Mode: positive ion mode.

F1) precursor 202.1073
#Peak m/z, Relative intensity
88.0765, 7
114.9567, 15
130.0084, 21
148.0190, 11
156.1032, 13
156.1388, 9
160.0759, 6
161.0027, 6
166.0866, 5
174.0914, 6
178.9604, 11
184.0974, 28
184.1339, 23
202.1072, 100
Best ion formula, uncertain: C9H16NO4+. Retention 11.8 min.

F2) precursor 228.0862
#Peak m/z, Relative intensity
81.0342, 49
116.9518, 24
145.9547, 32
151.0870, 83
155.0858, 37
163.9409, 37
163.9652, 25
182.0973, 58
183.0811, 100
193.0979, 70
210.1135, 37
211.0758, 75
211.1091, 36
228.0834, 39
Best ion formula, uncertain: C10H14NO5+. Much of the strong signal is not assigned to this ion. Retention 11.8 min.

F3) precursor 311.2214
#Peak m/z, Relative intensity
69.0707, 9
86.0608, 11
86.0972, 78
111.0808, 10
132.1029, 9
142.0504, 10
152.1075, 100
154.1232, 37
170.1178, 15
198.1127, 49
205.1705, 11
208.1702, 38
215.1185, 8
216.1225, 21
Small ions: 132.1029 C6H14NO2+, 111.0808 C7H11O+, 86.0972 C5H12N+, 86.0608 C4H8NO+, 69.0707 C5H9+. Often a marker: 86.0972 (leucine or isoleucine immonium); isomers are possible. Formula: undetermined. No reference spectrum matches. Retention 11.8 min.

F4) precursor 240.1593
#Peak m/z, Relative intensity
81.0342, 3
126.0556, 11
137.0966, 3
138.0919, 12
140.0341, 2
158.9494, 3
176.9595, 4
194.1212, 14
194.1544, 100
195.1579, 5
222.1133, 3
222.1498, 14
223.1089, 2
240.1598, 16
C13H22NO3+; most likely C13H21NO3 as [M+H]+. No structure assigned. Retention 11.8 min.
Peak formulas, by exact mass: 240.1598 C13H22NO3+ (precursor); 222.1498 C13H20NO2+ loss of H2O; 194.1544 C12H20NO+ loss of CH2O2; 138.0919 C8H12NO+; 126.0556 C6H8NO2+

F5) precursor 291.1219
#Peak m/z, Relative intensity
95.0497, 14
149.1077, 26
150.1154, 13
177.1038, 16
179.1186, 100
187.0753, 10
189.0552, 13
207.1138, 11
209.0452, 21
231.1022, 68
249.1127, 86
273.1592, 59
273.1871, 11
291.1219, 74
Neutral losses: C2H2O to 249.1127, C2H4O2 to 231.1022. Small ions: 149.1077 C9H13N2+, 95.0497 C6H7O+. Formula: undetermined. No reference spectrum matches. Retention 11.8 min.

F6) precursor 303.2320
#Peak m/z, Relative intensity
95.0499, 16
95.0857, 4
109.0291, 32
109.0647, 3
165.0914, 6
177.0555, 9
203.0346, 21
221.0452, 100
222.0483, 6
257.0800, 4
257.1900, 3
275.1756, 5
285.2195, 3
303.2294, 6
Best ion formula, uncertain: C20H31O2+. This ion alone may not settle the call. Much of the strong signal is not assigned to this ion. Retention 11.8 min.

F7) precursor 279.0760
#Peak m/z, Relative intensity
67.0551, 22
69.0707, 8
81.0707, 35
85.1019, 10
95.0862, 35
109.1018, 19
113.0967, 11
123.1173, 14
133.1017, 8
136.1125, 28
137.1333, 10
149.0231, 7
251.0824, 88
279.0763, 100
Neutral losses: CO to 251.0824. Small ions: 113.0967 C7H13O+, 95.0862 C7H11+, 85.1019 C6H13+, 81.0707 C6H9+, 69.0707 C5H9+, 67.0551 C5H7+. Ranked ion formulas (unconfirmed): C12H17NaO4P+ 0.09. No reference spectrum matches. Retention 11.8 min.

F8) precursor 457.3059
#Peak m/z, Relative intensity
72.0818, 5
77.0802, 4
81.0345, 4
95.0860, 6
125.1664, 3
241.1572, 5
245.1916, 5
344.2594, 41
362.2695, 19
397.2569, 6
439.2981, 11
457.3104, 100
Best ion formula, uncertain: C27H41N2O4+. Retention 11.8 min.
Chance of each structure for C27H40N2O4 [M+H]+: CC(C(=O)N1CCCC1)C1CCC2(C)CCC(NC(=O)COc3ccccc3)C(C)C2C1O (0.32); COc1ccc(C(=O)NC2CCC3(C)CCC(C(C)C(=O)N4CCCC4)C(O)C3C2C)cc1 (0.06); none of these (0.62)
Peak formulas, by exact mass: 457.3104 C27H41N2O4+ (precursor); 439.2981 C27H39N2O3+ loss of H2O; 362.2695 C22H36NO3+ loss of C5H5NO; 344.2594 C22H34NO2+; 245.1916 C17H25O+; 95.0860 C7H11+; 81.0345 C5H5O+; 72.0818 C4H10N+

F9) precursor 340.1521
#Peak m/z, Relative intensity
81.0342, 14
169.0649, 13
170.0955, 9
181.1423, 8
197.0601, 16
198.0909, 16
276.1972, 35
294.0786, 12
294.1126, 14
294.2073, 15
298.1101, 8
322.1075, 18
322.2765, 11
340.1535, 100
The ion is C18H23NNaO4+. This ion alone may not settle the call. Retention 11.8 min.

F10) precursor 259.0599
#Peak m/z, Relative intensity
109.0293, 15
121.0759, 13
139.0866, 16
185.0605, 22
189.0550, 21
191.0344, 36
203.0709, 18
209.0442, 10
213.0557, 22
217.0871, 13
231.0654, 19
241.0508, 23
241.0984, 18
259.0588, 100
Neutral losses: H2O to 241.0508, CO to 231.0654, CH2O2 to 213.0557, C2H2O3 to 185.0605. Small ions: 109.0293 C6H5O2+. Formula: undetermined. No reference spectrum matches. Retention 11.8 min.

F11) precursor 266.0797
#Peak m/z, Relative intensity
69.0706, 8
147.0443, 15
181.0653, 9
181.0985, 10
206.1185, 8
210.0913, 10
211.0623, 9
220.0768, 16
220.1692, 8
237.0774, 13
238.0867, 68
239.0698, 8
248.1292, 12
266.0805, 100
Best ion formula, uncertain: C14H13NNaO3+. This ion alone may not settle the call. Retention 11.8 min.

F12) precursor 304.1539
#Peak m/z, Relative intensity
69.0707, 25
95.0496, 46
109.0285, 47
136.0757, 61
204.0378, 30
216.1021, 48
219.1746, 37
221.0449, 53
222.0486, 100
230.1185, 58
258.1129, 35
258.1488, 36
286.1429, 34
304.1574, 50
Best ion formula, uncertain: C17H22NO4+. Retention 11.8 min.
Peak formulas, by exact mass: 304.1574 C17H22NO4+ (precursor); 258.1129 C15H16NO3+ loss of C2H6O; 230.1185 C14H16NO2+ loss of C3H6O2; 216.1021 C13H14NO2+ loss of C4H8O2; 136.0757 C8H10NO+; 109.0285 C6H5O2+; 95.0496 C6H7O+; 69.0707 C5H9+

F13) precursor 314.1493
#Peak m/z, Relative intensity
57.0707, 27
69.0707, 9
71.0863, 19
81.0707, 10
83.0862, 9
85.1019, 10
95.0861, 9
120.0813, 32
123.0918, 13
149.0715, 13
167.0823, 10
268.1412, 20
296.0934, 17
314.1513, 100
Small ions: 167.0823 C8H11N2O2+, 123.0918 C7H11N2+, 120.0813 C8H10N+, 95.0861 C7H11+, 85.1019 C6H13+, 83.0862 C6H11+, 81.0707 C6H9+, 71.0863 C5H11+, 69.0707 C5H9+. Often a marker: 120.0813 (phenylalanine immonium); isomers are possible. Formula: undetermined. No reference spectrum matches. Retention 11.8 min.

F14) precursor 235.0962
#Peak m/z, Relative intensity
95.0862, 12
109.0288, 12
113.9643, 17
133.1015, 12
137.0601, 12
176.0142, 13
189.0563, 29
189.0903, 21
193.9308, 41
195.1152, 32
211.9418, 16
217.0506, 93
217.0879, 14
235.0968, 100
Neutral losses: C2H6O to 189.0563. Small ions: 133.1015 C10H13+, 109.0288 C6H5O2+, 95.0862 C7H11+. Formula: undetermined. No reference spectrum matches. Retention 11.8 min.

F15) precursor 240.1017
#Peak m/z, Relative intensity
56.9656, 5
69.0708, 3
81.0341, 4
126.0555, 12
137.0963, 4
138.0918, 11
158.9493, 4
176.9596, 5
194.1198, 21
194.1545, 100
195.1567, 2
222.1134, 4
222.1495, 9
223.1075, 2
Best ion formula, uncertain: C15H14NO2+. This ion alone may not settle the call. Retention 11.8 min.

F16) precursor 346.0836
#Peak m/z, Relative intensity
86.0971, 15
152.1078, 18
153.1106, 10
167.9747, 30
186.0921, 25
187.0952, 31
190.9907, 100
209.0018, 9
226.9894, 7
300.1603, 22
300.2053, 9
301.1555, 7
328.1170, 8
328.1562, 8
Small ions: 86.0971 C5H12N+. Formula: undetermined. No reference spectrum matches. Retention 11.9 min.

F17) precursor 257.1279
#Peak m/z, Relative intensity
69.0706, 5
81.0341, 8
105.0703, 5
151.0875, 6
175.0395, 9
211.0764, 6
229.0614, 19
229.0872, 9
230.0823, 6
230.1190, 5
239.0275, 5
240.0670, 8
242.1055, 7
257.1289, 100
Neutral losses: HCN to 230.1190. Small ions: 151.0875 C8H11N2O+, 105.0703 C8H9+, 81.0341 C5H5O+, 69.0706 C5H9+. Formula: undetermined. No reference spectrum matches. Retention 11.9 min.

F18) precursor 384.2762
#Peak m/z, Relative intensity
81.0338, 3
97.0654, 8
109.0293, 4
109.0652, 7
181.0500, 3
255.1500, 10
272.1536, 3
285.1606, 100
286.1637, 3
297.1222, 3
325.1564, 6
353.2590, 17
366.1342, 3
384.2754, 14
Small ions: 109.0652 C7H9O+, 97.0654 C6H9O+. Formula: undetermined. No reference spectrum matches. Retention 11.9 min.

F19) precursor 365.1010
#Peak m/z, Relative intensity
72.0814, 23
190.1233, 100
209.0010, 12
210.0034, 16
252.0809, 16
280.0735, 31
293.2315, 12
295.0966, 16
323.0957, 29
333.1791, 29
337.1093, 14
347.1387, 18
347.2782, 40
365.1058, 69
Small ions: 72.0814 C4H10N+. Formula: undetermined. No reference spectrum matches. Retention 11.9 min.

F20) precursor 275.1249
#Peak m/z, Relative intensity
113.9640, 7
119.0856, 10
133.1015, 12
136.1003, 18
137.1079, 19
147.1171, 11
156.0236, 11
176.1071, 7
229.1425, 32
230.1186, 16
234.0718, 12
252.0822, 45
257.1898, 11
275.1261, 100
Best ion formula, uncertain: C14H20NaO4+. This ion alone may not settle the call. Retention 11.9 min.

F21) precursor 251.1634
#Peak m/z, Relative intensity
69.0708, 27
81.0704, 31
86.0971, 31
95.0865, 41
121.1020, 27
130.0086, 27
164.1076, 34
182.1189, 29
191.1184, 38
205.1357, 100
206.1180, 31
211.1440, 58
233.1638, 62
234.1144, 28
Small ions: 121.1020 C9H13+, 95.0865 C7H11+, 86.0971 C5H12N+, 81.0704 C6H9+. Often a marker: 86.0971 (leucine or isoleucine immonium); isomers are possible. Formula: undetermined. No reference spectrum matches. Retention 11.9 min.

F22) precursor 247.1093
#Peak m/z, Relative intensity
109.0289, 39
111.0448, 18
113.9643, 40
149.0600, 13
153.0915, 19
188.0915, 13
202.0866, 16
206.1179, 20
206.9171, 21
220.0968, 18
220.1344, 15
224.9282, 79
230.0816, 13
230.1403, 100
Small ions: 111.0448 C6H7O2+, 109.0289 C6H5O2+. Formula: undetermined. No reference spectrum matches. Retention 11.9 min.

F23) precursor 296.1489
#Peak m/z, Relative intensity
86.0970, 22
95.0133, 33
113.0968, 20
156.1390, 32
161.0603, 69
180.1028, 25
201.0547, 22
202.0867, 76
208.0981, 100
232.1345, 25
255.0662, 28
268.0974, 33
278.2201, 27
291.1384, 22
Best ion formula, uncertain: C15H22NO5+. Retention 11.9 min.
Peak formulas, by exact mass: 232.1345 C14H18NO2+ loss of CH2O2 + H2O; 208.0981 C11H14NO3+ loss of C4H8O2; 202.0867 C12H12NO2+ loss of C3H10O3; 201.0547 C12H9O3+ loss of C3H13NO2; 180.1028 C10H14NO2+; 161.0603 C10H9O2+; 156.1390 C9H18NO+; 113.0968 C7H13O+; 95.0133 C5H3O2+; 86.0970 C5H12N+

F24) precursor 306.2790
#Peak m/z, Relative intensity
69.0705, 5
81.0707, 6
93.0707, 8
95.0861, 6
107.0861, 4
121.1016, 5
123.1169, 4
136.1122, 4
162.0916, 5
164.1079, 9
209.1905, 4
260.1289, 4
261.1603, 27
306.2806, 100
Best ion formula, uncertain: C20H36NO+. Retention 11.9 min.
Chance of each structure for C20H35NO [M+H]+: 3,7,11,15-tetramethylhexadeca-6,10,14-trienamide, CC(C)=CCCC(C)=CCCC(C)=CCCC(C)CC(N)=O (0.07); CC(C)=CCCC(C)=CCCC(C)=CCCC(C)=CCON (0.05); CC(C)C1CCC2C(CCC3C(C)(C(N)=O)CCCC23C)C1 (0.03); none of these (0.85)
Peak formulas, by exact mass: 306.2806 C20H36NO+ (precursor); 209.1905 C14H25O+ loss of C6H11N; 164.1079 C10H14NO+; 136.1122 C9H14N+; 123.1169 C9H15+; 121.1016 C9H13+; 107.0861 C8H11+; 95.0861 C7H11+; 93.0707 C7H9+; 81.0707 C6H9+; 69.0705 C5H9+

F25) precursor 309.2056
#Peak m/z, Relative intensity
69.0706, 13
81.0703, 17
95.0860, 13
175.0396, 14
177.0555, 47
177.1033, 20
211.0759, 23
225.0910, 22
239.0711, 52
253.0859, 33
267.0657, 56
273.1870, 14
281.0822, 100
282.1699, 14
Best ion formula, uncertain: C18H29O4+. A better scan would help confirm this. Much of the strong signal is not assigned to this ion. Retention 11.9 min.

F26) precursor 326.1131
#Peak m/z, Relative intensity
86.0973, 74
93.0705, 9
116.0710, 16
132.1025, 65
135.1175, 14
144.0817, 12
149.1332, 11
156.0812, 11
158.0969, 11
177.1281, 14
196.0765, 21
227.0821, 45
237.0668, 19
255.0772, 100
Ranked ion formulas (unconfirmed): C17H16N3O4+ 0.69. If right, neutral C17H15N3O4, [M+H]+. If C17H16N3O4+: main product ions: 255.0772 C14H11N2O3+, 237.0668 C14H9N2O2+, 227.0821 C13H11N2O2+, 196.0765 C13H10NO+, 158.0969 C11H12N+, 156.0812 C11H10N+, 144.0817 C10H10N+, 116.0710 C5H10NO2+, 93.0705 C7H9+. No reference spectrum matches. Retention 11.9 min.

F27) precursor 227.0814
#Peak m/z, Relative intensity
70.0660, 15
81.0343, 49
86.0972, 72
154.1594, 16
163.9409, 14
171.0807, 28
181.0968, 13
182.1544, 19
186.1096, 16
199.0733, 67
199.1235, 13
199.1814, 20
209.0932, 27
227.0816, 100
C13H11N2O2+; most likely C13H10N2O2 as [M+H]+. No structure assigned. Retention 11.9 min.

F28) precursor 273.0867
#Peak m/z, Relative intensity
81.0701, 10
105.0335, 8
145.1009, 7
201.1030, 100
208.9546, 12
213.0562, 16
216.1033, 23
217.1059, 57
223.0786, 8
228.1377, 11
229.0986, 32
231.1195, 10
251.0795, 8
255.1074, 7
Neutral losses: CO2 to 229.0986. Small ions: 105.0335 C7H5O+, 81.0701 C6H9+. Formula: undetermined. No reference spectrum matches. Retention 11.9 min.

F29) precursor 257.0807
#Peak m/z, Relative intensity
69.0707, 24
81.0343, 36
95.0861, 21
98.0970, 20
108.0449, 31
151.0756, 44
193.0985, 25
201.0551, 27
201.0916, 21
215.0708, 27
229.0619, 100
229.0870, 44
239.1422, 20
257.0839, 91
Best ion formula, uncertain: C15H13O4+. Retention 11.9 min.

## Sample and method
Source given for the study: cereal vinegar sediment (food)
Mass spectrometer: Q Exactive HF-X
Material: cereal vinegar sediment
Method: positive mode, HSS T3, Q Exactive HF-X
Extract: 80% methanol
Title: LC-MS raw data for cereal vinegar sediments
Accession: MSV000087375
